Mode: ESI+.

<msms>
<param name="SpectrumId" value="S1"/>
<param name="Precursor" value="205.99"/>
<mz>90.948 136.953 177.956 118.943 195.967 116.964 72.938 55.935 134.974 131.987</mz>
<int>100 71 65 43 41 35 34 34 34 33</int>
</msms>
Reads as inorganic or metal-containing ion. Estimated probability 0.80. Eluted at 45 s.

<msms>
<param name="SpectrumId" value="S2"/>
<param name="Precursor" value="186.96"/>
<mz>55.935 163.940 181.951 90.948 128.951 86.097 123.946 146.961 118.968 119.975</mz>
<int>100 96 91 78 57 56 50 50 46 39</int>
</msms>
Reads as inorganic or metal-containing ion. Estimated probability 0.80. Eluted at 45 s.

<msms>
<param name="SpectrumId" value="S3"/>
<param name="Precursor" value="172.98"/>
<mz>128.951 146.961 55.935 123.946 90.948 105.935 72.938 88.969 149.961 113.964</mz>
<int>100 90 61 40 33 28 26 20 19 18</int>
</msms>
Reads as inorganic or metal-containing ion. Estimated probability 0.80. Eluted at 46 s.

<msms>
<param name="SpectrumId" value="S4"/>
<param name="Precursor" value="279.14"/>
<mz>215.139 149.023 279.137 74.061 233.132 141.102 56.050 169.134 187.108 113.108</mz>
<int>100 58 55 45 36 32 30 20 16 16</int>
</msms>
Unknown. Eluted at 46 s.

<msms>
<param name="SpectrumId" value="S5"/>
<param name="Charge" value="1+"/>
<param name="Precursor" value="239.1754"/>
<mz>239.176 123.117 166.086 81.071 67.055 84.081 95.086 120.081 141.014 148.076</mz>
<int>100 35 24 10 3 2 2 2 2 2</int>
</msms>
Low-mass fragments fit 123.117 C9H15+, 120.081 C8H10N+, 95.086 C7H11+. Eluted at 46 s.

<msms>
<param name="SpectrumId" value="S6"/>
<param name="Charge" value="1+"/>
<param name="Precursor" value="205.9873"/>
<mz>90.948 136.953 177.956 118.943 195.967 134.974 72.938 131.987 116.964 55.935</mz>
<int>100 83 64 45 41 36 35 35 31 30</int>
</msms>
Reads as inorganic or metal-containing ion. Estimated probability 0.80. Eluted at 48 s.

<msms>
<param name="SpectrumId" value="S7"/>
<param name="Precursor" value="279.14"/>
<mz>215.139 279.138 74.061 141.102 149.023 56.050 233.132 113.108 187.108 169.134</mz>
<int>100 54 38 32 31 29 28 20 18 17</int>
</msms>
No confident match or formula. Eluted at 48 s.

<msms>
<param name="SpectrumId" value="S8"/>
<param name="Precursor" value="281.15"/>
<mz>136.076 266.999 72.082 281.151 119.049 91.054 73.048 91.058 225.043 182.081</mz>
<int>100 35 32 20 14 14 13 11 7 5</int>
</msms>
Low-mass fragments fit 136.076 C8H10NO+, 91.054 C7H7+. Eluted at 49 s.

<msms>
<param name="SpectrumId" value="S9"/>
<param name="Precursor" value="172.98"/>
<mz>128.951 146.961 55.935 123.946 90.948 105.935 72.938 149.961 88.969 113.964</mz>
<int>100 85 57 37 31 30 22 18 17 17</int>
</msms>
Reads as inorganic or metal-containing ion. Estimated probability 0.80. Eluted at 49 s.

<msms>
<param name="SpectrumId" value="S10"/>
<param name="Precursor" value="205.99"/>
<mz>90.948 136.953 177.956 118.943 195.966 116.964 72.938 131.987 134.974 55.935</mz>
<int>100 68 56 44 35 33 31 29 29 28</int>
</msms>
Reads as inorganic or metal-containing ion. Estimated probability 0.80. Eluted at 50 s.

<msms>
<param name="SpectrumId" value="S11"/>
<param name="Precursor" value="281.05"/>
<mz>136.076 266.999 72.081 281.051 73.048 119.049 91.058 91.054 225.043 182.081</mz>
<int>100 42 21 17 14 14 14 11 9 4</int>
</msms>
Reads as metal adduct ion. Estimated probability 0.82. Eluted at 50 s.

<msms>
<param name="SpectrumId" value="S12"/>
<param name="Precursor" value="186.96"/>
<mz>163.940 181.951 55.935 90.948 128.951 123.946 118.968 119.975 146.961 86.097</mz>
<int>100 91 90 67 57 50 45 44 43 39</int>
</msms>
Reads as inorganic or metal-containing ion. Estimated probability 0.80. Eluted at 50 s.

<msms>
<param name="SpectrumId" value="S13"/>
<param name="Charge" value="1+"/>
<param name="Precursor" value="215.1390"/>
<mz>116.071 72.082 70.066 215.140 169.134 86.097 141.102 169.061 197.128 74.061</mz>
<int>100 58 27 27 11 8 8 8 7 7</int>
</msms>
Low-mass fragments fit 169.134 C9H17N2O+, 141.102 C7H13N2O+, 116.071 C5H10NO2+. Eluted at 50 s.

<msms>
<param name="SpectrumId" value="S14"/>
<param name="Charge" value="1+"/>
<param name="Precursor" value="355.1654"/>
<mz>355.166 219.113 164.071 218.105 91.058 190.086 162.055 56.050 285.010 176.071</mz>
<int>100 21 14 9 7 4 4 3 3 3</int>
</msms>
Not annotated. Eluted at 50 s.

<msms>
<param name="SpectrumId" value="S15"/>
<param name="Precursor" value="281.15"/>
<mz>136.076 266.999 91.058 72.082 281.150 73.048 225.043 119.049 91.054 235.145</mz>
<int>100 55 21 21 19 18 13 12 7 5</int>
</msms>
Low-mass fragments fit 136.076 C8H10NO+, 91.054 C7H7+. Eluted at 51 s.

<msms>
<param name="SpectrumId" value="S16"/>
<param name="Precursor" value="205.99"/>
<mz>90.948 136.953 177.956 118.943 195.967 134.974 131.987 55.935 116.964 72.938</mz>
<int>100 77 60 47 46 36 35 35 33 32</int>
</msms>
Reads as inorganic or metal-containing ion. Estimated probability 0.80. Eluted at 52 s.

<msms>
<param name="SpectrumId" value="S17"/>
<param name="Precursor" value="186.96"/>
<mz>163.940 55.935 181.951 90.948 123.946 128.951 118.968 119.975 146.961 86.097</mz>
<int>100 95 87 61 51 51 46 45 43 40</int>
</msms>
Reads as inorganic or metal-containing ion. Estimated probability 0.80. Eluted at 52 s.

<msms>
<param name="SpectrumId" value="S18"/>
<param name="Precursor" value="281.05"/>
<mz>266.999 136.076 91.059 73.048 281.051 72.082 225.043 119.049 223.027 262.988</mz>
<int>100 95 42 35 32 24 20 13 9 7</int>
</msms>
Reads as metal adduct ion. Estimated probability 0.82. Eluted at 52 s.

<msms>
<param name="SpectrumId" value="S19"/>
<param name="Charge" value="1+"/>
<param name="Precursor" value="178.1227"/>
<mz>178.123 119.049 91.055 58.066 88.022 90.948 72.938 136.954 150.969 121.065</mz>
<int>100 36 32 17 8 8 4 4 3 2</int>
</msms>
Low-mass fragments fit 121.065 C8H9O+, 91.055 C7H7+. Eluted at 52 s.

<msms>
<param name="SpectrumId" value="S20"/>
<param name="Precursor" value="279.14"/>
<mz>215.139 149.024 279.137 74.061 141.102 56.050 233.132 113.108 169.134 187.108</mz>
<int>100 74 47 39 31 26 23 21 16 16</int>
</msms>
No confident match or formula. Eluted at 53 s.

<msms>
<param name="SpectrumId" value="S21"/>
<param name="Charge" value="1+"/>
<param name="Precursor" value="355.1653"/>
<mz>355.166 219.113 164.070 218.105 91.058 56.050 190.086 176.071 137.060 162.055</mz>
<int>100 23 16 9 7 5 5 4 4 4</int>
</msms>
No confident match or formula. Eluted at 53 s.

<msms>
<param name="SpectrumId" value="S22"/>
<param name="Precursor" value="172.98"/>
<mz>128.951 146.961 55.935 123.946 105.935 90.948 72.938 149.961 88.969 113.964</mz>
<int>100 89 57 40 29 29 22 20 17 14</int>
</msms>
Reads as inorganic or metal-containing ion. Estimated probability 0.80. Eluted at 54 s.

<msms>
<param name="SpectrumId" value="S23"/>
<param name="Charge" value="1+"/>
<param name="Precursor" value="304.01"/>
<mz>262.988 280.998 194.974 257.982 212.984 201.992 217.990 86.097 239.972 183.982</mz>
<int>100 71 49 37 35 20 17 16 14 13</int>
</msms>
Reads as inorganic or metal-containing ion. Estimated probability 0.80. Eluted at 54 s.

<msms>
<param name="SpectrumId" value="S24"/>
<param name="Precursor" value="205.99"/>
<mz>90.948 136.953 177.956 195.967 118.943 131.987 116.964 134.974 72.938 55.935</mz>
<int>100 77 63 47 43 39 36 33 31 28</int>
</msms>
Reads as inorganic or metal-containing ion. Estimated probability 0.80. Eluted at 54 s.

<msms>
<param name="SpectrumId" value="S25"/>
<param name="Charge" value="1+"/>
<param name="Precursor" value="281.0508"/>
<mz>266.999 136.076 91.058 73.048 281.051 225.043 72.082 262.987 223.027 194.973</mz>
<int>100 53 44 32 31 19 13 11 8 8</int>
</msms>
Reads as metal adduct ion. Estimated probability 0.82. Eluted at 54 s.

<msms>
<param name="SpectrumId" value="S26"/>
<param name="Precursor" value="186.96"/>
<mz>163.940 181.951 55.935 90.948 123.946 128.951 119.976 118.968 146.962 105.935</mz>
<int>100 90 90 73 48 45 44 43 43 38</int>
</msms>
Reads as inorganic or metal-containing ion. Estimated probability 0.80. Eluted at 54 s.

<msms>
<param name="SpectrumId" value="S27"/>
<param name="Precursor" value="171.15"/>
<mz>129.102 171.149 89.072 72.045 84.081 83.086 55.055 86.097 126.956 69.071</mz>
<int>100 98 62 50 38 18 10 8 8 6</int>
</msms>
Low-mass fragments fit 129.102 C6H13N2O+, 89.072 C3H9N2O+. Eluted at 55 s.

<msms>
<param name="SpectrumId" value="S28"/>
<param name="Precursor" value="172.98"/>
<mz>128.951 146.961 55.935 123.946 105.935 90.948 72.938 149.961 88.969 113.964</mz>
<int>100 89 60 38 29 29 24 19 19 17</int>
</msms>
Reads as inorganic or metal-containing ion. Estimated probability 0.80. Eluted at 56 s.

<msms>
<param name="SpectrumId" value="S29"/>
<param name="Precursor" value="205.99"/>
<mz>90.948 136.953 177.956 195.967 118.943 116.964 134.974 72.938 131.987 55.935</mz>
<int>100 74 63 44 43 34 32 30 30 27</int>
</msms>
Reads as inorganic or metal-containing ion. Estimated probability 0.80. Eluted at 56 s.

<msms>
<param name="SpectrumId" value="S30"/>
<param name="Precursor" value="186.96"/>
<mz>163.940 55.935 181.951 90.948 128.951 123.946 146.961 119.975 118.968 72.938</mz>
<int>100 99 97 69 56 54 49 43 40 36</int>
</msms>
Reads as inorganic or metal-containing ion. Estimated probability 0.80. Eluted at 56 s.

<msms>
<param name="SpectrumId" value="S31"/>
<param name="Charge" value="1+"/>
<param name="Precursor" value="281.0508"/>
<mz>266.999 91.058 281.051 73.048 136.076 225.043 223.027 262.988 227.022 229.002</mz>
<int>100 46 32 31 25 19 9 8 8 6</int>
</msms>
Reads as siloxane background ion. Estimated probability 0.95. Eluted at 57 s.

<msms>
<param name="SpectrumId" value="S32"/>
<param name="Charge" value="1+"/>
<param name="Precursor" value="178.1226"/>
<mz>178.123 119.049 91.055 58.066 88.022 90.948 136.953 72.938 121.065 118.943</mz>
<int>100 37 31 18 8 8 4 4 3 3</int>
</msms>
Low-mass fragments fit 121.065 C8H9O+, 91.055 C7H7+. Eluted at 57 s.

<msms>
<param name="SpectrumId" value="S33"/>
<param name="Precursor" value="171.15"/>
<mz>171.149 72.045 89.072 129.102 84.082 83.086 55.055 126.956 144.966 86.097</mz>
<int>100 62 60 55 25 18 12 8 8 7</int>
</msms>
Low-mass fragments fit 129.102 C6H13N2O+, 89.072 C3H9N2O+, 86.097 C5H12N+, 83.086 C6H11+. Eluted at 58 s.

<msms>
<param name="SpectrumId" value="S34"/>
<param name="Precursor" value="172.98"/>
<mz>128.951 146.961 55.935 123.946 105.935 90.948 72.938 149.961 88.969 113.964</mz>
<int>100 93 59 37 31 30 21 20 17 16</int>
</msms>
Reads as inorganic or metal-containing ion. Estimated probability 0.80. Eluted at 58 s.

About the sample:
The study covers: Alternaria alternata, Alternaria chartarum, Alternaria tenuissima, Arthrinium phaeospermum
MS platform: Q Exactive Plus
Preparation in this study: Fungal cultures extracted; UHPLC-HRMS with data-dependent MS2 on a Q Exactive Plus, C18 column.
Method: UHPLC-HRMS ddMS2 C18 Q Exactive Plus
Data set: environmental fungi dataset 01
Keywords: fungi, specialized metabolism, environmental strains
